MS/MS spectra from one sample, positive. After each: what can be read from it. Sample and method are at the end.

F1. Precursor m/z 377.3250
377.3228 100 C21H45O5+ (precursor)
363.3192 4
358.3093 2
341.2813 2
338.2137 2
329.3108 3
299.1631 2
297.2423 3
287.1529 2
271.2500 3
271.2091 2
263.1673 2
236.0996 3
196.1307 6
195.1223 95 C8H19O5+
184.2043 3
178.1132 2
177.1155 6
175.0750 3
164.0416 2
151.0553 2
151.0404 2
150.0651 2
149.0635 3
133.0851 16
127.1437 5
111.1229 2
107.0651 3
99.1107 3
89.0570 4
89.0311 2
Interpretation: Ion C21H45O5+, likely [M+H]+ of C21H44O5; structure open. A better scan would help confirm this. (p = 0.87). Elutes at 6.6 min.
Structure candidates for C21H44O5 [M+H]+, most likely first: 2-[2-[2-(2-tridecoxyethoxy)ethoxy]ethoxy]ethanol, CCCCCCCCCCCCCOCCOCCOCCOCCO, p=0.31 | 2-[2-[2-(2-tridecan-6-yloxyethoxy)ethoxy]ethoxy]ethanol, CCCCCCCC(CCCCC)OCCOCCOCCOCCO, p=0.05 | 2-[2-[2-(2-tridecan-5-yloxyethoxy)ethoxy]ethoxy]ethanol, CCCCCCCCC(CCCC)OCCOCCOCCOCCO, p=0.04 | 1-[2-[2-[2-(2-pentoxyethoxy)ethoxy]ethoxy]ethoxy]octane, CCCCCCCCOCCOCCOCCOCCOCCCCC, p=0.03 | 1-[2-[2-[2-(2-hexoxyethoxy)ethoxy]ethoxy]ethoxy]heptane, CCCCCCCOCCOCCOCCOCCOCCCCCC, p=0.03 | not listed, p=0.54

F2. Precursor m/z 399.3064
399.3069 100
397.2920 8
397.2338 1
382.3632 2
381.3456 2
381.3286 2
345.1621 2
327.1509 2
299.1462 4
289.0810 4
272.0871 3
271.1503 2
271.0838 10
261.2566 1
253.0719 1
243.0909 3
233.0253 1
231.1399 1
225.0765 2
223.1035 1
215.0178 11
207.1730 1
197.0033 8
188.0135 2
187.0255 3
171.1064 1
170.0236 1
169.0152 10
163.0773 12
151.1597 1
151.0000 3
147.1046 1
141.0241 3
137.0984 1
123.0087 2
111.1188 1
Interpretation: Best ion formula, uncertain: C21H44NaO5+. This ion alone may not settle the call. Elutes at 6.5 min.

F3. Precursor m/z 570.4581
570.4540 100 C29H64NO9+ (precursor)
568.3829 2
567.3738 2
567.3027 2
554.4343 10
554.2839 1
553.4338 26 C29H61O9+
553.2365 1
526.1333 2
509.4005 2 C27H57O8+
372.2275 2
371.2246 5 C16H35O9+
327.1993 2 C14H31O8+
325.1799 1
315.2986 1
283.1747 1 C12H27O7+
283.1207 1
271.2641 3 C17H35O2+
259.0898 1
245.2230 1
227.2301 3
227.2062 1
184.2079 1 C12H26N+
177.1092 8
134.0885 2
133.0832 10
127.1452 1
126.1377 1
117.0849 1
103.0402 2 C4H7O3+
99.1204 1
99.1039 1
97.0937 1
90.0646 1
89.0602 6 C4H9O2+
86.0996 1
Interpretation: Best ion formula, uncertain: C29H64NO9+. This ion alone may not settle the call. (p = 0.72). Elutes at 6.6 min.

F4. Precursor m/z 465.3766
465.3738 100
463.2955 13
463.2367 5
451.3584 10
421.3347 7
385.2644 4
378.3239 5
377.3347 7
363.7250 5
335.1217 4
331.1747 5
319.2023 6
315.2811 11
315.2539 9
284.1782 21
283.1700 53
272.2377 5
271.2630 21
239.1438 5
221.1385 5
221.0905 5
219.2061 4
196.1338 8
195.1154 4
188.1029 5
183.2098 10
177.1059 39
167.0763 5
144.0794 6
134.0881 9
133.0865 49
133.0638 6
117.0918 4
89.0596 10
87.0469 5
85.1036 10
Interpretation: Best ion formula, uncertain: C25H53O7+. Elutes at 6.6 min.

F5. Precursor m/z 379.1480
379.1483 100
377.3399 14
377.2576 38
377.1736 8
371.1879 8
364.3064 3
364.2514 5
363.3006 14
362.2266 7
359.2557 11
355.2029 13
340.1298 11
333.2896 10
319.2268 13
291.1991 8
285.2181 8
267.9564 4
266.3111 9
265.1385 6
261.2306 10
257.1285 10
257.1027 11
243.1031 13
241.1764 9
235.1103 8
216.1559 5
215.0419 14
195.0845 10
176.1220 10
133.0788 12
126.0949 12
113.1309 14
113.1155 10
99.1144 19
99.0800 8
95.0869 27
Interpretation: Best ion formula, uncertain: C21H24NaO5+. This ion alone may not settle the call. Elutes at 6.5 min.

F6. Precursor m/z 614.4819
614.4808 100 C31H68NO10+ (precursor)
611.3468 1
598.4612 6
598.4245 3
597.4551 15 C31H65O10+
597.3448 1
595.4410 1
595.3973 2
553.4395 3
416.2532 1
415.2502 4 C18H39O10+
366.1212 1
337.0970 1
327.1702 2
321.2453 2
316.2740 2
315.2778 1
290.2051 2
284.1463 2
283.1803 2
275.1937 1
271.2630 3 C17H35O2+
265.1569 3 C19H21O+
239.1469 1 C10H23O6+
221.1431 2
183.2099 3 C13H27+
177.1125 16 C8H17O4+
173.1167 2 C9H17O3+
164.0830 1
134.0842 2
133.0857 12 C6H13O3+
127.1310 2
117.0901 1 C6H13O2+
117.0750 1
111.1151 3 C8H15+
85.1063 2
Interpretation: Best ion formula, uncertain: C31H68NO10+. (p = 0.57). Elutes at 6.6 min.
Structure candidates for C31H64O10 [M+NH4]+, most likely first: CCCCCCCCCCCCCOCCOCCOCCOCCOCCOCCOCCOCCOCCO, p=0.37 | CC(C)CCCCCCCCCCOCCOCCOCCOCCOCCOCCOCCOCCOCCO, p=0.09 | not listed, p=0.54

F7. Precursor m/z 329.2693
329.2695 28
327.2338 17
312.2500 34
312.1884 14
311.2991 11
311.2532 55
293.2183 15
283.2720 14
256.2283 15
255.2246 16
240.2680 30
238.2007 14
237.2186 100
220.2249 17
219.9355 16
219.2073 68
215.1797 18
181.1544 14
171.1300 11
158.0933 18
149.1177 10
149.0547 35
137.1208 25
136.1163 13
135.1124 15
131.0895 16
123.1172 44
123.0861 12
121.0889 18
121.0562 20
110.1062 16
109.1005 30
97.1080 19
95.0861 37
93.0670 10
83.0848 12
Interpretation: Best ion formula, uncertain: C19H37O4+. Much of the strong signal is not assigned to this ion. Elutes at 6.6 min.

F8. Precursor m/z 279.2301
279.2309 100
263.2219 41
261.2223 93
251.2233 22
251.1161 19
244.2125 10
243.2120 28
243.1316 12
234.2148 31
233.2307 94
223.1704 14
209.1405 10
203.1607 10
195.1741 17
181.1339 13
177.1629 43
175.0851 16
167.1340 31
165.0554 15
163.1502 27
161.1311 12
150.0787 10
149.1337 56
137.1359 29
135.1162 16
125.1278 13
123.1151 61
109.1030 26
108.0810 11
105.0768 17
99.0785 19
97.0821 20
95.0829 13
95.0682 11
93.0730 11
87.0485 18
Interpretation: Best ion formula, uncertain: C18H31O2+. Much of the strong signal is not assigned to this ion. Elutes at 6.5 min.

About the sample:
Species: Homo sapiens
Acquired on: maXis
Clinical group: deceased
Extract: 80% methanol
Material: skin swab
Method: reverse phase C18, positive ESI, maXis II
Treatment: decomposition of donor body outdoors
Project: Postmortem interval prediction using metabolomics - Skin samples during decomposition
